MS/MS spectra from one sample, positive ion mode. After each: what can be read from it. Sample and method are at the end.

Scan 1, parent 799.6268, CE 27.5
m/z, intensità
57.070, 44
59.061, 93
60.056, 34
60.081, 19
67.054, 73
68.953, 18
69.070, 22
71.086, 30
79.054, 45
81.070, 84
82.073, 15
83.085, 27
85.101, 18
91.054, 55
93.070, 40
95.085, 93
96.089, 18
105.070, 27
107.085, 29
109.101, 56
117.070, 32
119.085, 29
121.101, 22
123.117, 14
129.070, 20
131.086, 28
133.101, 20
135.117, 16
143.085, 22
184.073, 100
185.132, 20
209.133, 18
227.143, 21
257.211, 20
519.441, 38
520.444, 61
Fragments with one fitting formula: 109.101 C8H13+, 95.085 C7H11+, 91.054 C7H7+, 81.070 C6H9+, 79.054 C6H7+, 67.054 C5H7+, 59.061 C2H7N2+, 57.070 C4H9+.

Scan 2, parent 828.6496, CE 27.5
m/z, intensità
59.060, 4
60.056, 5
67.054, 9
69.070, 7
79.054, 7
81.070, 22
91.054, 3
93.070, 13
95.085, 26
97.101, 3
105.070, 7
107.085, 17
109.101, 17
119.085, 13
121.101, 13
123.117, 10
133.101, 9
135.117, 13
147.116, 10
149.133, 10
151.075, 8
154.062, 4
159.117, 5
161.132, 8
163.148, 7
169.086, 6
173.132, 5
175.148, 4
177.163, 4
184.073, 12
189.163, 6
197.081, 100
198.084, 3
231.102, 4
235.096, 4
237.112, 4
Tentative composition C54H86NO5+. Estimated probability 0.74.

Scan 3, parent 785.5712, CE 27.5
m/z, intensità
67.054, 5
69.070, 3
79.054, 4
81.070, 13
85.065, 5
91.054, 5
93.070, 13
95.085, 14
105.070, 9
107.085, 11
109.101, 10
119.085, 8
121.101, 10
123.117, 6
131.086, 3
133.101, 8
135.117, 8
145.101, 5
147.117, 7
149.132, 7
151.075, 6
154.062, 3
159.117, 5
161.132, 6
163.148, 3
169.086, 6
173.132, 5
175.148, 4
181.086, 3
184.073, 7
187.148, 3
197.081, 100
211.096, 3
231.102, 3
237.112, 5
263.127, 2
Fragments with one fitting formula: 135.117 C10H15+, 119.085 C9H11+, 109.101 C8H13+, 107.085 C8H11+, 105.070 C8H9+, 95.085 C7H11+, 93.070 C7H9+, 81.070 C6H9+.

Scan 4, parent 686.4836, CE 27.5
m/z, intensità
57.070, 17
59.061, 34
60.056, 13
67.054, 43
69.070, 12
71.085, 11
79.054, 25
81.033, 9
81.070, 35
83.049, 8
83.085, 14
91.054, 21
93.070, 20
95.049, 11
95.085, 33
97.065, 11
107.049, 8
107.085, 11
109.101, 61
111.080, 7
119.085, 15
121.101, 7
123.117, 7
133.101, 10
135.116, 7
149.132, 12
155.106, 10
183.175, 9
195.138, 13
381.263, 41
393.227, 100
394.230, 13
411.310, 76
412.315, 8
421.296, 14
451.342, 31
Main product ions: 411.310 C24H43O5+, 381.263 C22H37O5+, 109.101 C8H13+, 95.085 C7H11+, 81.070 C6H9+, 67.054 C5H7+. Tentative composition C37H68NO10+. Estimated probability 0.53.

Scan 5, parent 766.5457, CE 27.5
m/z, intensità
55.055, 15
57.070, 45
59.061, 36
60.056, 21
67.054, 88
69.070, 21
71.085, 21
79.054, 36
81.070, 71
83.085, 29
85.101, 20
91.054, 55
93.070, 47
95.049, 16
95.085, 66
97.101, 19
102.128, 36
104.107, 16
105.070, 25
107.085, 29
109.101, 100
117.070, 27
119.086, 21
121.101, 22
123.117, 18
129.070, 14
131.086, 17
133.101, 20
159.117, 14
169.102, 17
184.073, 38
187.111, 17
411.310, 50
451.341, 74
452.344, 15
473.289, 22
Fragments with one fitting formula: 109.101 C8H13+, 95.085 C7H11+, 93.070 C7H9+, 91.054 C7H7+, 81.070 C6H9+, 67.054 C5H7+, 59.061 C2H7N2+, 57.070 C4H9+.

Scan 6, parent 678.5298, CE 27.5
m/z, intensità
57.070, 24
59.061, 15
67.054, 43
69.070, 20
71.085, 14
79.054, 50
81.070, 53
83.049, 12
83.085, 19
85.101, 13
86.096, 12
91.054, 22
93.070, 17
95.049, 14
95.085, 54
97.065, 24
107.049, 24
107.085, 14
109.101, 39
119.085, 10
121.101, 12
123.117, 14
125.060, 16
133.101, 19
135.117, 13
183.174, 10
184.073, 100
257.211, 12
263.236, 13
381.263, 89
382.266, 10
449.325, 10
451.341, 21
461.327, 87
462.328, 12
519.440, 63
Fragments with one fitting formula: 109.101 C8H13+, 107.049 C7H7O+, 97.065 C6H9O+, 95.085 C7H11+, 81.070 C6H9+, 79.054 C6H7+, 67.054 C5H7+, 57.070 C4H9+.

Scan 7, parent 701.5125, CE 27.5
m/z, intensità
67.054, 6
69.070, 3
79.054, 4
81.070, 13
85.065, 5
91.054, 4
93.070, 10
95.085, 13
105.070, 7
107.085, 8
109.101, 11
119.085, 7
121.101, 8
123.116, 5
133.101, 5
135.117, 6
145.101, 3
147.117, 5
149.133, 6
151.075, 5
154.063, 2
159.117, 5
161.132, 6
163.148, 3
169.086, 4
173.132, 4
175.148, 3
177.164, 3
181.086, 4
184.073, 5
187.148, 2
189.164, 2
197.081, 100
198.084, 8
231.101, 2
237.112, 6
Candidate ion formulas, none certain: C38H73N2O7S+ (100% of fragment height); C46H69O5+ (95% of fragment height); C39H74O8P+ (95% of fragment height). Fragments with one fitting formula: 161.132 C12H17+, 119.085 C9H11+, 109.101 C8H13+, 107.085 C8H11+, 105.070 C8H9+, 95.085 C7H11+, 93.070 C7H9+, 81.070 C6H9+.

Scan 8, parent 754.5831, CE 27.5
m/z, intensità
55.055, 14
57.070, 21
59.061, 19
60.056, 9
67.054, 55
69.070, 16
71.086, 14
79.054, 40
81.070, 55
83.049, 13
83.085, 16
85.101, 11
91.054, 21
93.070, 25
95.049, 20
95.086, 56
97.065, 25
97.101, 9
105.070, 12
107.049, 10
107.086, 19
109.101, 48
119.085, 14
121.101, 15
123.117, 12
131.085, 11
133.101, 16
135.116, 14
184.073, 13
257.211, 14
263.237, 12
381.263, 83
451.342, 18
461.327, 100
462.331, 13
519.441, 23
Fragments with one fitting formula: 109.101 C8H13+, 97.065 C6H9O+, 95.086 C7H11+, 93.070 C7H9+, 81.070 C6H9+, 79.054 C6H7+, 67.054 C5H7+, 57.070 C4H9+.

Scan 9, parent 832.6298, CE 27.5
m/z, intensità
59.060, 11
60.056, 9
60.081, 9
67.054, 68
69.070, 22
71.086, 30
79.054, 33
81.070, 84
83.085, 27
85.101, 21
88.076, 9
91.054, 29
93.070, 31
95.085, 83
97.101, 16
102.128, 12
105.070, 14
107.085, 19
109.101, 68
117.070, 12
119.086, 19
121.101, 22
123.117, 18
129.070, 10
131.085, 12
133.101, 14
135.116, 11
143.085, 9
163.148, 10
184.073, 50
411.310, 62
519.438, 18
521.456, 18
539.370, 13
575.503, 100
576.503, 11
Fragments with one fitting formula: 109.101 C8H13+, 95.085 C7H11+, 93.070 C7H9+, 91.054 C7H7+, 81.070 C6H9+, 79.054 C6H7+, 71.086 C5H11+, 67.054 C5H7+.

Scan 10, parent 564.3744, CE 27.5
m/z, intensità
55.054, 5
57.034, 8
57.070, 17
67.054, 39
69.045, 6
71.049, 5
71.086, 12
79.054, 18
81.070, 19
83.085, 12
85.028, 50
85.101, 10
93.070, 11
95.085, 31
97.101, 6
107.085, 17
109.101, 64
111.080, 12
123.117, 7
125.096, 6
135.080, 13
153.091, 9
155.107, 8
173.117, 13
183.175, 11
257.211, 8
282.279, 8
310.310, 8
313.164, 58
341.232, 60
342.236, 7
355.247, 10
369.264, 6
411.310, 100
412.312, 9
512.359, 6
Candidate ion formulas, none certain: C28H54NO10+ (92% of fragment height); C29H50N5O6+ (100% of fragment height). Top candidate: [M+NH4]+ of C28H50O10. Fragments with one fitting formula: 109.101 C8H13+, 107.085 C8H11+, 95.085 C7H11+, 85.028 C4H5O2+, 81.070 C6H9+, 79.054 C6H7+, 67.054 C5H7+, 57.070 C4H9+.

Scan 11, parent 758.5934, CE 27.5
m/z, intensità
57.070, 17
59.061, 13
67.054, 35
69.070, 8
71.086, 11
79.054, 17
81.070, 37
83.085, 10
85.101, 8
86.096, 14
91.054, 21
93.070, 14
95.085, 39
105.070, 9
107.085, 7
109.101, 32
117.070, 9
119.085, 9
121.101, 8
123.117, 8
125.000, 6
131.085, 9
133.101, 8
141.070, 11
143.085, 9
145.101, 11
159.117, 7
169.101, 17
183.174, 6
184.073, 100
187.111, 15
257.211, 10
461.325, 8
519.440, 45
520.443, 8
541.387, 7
Fragments with one fitting formula: 169.101 C13H13+, 109.101 C8H13+, 95.085 C7H11+, 91.054 C7H7+, 81.070 C6H9+, 79.054 C6H7+, 67.054 C5H7+, 57.070 C4H9+.

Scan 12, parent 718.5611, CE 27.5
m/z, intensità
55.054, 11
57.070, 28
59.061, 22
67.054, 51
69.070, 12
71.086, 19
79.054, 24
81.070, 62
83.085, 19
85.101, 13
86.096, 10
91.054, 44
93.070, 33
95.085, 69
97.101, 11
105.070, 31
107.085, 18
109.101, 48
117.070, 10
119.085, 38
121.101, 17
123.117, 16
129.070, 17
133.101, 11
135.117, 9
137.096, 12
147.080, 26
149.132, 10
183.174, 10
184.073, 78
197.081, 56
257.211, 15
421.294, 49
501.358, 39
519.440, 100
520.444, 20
Fragments with one fitting formula: 119.085 C9H11+, 109.101 C8H13+, 105.070 C8H9+, 95.085 C7H11+, 93.070 C7H9+, 91.054 C7H7+, 81.070 C6H9+, 67.054 C5H7+.

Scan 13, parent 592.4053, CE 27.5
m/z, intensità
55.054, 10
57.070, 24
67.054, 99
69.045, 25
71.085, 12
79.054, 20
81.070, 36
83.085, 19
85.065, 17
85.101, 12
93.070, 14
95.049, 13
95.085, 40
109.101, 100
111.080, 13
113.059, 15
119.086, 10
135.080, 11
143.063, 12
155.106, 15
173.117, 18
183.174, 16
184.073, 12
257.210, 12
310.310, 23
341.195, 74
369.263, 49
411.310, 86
Candidate ion formulas, none certain: C31H54N5O6+ (100% of fragment height). Fragments with one fitting formula: 109.101 C8H13+, 95.085 C7H11+, 83.085 C6H11+, 81.070 C6H9+, 79.054 C6H7+, 69.045 C3H5N2+, 67.054 C5H7+, 57.070 C4H9+.

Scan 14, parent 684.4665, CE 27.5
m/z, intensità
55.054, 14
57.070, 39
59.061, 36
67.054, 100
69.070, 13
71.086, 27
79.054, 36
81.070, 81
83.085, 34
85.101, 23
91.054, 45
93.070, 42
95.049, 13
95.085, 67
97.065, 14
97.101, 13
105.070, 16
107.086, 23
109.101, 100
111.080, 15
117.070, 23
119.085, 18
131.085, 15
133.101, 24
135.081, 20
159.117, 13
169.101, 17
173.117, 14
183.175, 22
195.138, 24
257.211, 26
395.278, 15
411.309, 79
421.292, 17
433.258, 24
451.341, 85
Fragments with one fitting formula: 109.101 C8H13+, 95.085 C7H11+, 93.070 C7H9+, 91.054 C7H7+, 81.070 C6H9+, 67.054 C5H7+, 59.061 C2H7N2+, 57.070 C4H9+.

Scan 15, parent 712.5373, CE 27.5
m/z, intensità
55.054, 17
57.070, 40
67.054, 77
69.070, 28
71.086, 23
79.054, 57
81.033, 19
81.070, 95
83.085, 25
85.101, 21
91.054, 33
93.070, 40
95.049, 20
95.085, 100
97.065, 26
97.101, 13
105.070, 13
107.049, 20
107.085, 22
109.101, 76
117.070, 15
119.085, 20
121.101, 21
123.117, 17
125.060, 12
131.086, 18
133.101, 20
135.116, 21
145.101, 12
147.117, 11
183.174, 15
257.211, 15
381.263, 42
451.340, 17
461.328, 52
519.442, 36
Fragments with one fitting formula: 109.101 C8H13+, 95.085 C7H11+, 93.070 C7H9+, 91.054 C7H7+, 81.070 C6H9+, 79.054 C6H7+, 67.054 C5H7+, 57.070 C4H9+.

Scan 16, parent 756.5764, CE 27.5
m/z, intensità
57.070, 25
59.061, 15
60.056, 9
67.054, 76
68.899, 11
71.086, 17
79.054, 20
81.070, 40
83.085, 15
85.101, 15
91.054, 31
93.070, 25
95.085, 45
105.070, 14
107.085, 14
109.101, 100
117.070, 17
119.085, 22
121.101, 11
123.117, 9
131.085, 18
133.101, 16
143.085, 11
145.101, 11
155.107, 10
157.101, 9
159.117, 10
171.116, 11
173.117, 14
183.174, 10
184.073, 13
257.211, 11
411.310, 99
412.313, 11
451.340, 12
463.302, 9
Candidate ion formulas, none certain: C46H78NO7+ (96% of fragment height). Fragments with one fitting formula: 119.085 C9H11+, 109.101 C8H13+, 95.085 C7H11+, 93.070 C7H9+, 91.054 C7H7+, 81.070 C6H9+, 67.054 C5H7+, 57.070 C4H9+.
